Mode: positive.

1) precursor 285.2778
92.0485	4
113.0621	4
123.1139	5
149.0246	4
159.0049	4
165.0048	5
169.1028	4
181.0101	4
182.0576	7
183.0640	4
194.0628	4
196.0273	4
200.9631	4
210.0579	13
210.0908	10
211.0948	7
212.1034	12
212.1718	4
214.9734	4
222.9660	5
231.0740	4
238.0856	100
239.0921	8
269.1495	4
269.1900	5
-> Best ion formula, uncertain: C18H37O2+. Much of the strong signal is not assigned to this ion. Retention time: 207 s.

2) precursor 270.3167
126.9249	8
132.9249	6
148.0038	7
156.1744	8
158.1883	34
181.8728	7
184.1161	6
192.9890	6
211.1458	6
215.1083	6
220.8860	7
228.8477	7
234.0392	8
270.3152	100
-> Best ion formula, uncertain: C18H40N+. A better scan would help confirm this. Retention time: 361 s.

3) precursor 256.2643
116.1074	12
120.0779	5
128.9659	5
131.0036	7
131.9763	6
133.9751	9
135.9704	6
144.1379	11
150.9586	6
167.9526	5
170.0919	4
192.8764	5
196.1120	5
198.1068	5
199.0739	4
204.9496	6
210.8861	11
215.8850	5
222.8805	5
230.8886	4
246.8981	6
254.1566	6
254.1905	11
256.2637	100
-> Best ion formula, uncertain: C16H34NO+. A better scan would help confirm this. Retention time: 463 s.

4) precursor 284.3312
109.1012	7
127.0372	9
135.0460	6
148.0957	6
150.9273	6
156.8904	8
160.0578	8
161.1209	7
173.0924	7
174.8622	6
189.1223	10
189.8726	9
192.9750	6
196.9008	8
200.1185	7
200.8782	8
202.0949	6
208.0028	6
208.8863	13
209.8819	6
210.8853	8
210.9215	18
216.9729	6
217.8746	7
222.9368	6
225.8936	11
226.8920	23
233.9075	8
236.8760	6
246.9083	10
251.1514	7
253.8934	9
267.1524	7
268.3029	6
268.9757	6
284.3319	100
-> Best ion formula, uncertain: C19H42N+. Retention time: 588 s.

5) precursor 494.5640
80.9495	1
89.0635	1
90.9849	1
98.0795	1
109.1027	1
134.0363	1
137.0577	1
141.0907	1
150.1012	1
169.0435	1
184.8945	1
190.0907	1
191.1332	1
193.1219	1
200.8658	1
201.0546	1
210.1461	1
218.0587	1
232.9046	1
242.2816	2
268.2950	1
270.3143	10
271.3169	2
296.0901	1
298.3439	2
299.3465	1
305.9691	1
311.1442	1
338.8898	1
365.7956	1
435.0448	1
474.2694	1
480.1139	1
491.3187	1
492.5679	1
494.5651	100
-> Best ion formula, uncertain: C34H72N+. Retention time: 613 s.

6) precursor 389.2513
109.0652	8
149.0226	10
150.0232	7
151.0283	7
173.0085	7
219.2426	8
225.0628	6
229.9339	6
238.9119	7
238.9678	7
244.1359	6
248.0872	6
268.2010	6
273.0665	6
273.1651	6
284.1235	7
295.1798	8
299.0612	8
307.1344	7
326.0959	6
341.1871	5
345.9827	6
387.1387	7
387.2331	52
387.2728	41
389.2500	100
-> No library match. No formula scored well. Small ions: 173.0085 C6H5O6+, 109.0652 C7H9O+. Retention time: 615 s.

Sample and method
Mass spectrometer: impact
Run type: standard
Material: standard mix (sulfamethazine, sulfadimethoxine)
Method: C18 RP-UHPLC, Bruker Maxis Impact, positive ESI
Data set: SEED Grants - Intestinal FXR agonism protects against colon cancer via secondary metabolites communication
